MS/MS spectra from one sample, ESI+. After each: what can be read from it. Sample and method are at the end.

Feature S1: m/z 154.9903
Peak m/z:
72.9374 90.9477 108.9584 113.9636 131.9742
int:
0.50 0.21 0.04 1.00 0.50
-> Reads as inorganic or metal-containing ion. Elutes at 30 s.

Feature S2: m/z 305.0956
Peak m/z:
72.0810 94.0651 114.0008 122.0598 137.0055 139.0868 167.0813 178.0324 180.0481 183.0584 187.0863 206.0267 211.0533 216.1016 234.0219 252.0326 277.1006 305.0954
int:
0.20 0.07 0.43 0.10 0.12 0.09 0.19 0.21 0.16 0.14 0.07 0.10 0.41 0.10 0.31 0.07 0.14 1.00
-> Ion C15H17N2O3S+, likely [M+H]+ of C15H16N2O3S; structure open. Elutes at 33 s.
Peak formulas, by exact mass: m/z 305.0954 C15H17N2O3S+ (precursor); m/z 277.1006 C14H17N2O2S+ (CO lost); m/z 234.0219 C11H8NO3S+ (C4H9N lost); m/z 216.1016 C13H14NO2+ (C2H3NOS lost); m/z 211.0533 C9H11N2O2S+ (C6H6O lost); m/z 206.0267 C10H8NO2S+ (C5H9NO lost); m/z 187.0863 C11H11N2O+; m/z 183.0584 C8H11N2OS+; m/z 180.0481 C9H10NOS+; m/z 178.0324 C9H8NOS+; m/z 167.0813 C8H11N2O2+; m/z 139.0868 C7H11N2O+; m/z 137.0055 C7H5OS+; m/z 122.0598 C7H8NO+; m/z 114.0008 C4H4NOS+; m/z 94.0651 C6H8N+; m/z 72.0810 C4H10N+

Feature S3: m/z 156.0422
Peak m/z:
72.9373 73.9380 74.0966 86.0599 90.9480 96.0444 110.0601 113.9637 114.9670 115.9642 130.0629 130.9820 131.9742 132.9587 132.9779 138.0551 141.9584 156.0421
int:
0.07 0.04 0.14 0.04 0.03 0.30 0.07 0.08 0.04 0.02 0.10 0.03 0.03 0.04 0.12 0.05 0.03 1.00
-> No annotation. Elutes at 25 s.

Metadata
Instrument: Q Exactive
Extract: methanol-water (1:1)
Treatment: Amoxicillin
Drug class: beta-lactam
Material: drug tablet or capsule
Method: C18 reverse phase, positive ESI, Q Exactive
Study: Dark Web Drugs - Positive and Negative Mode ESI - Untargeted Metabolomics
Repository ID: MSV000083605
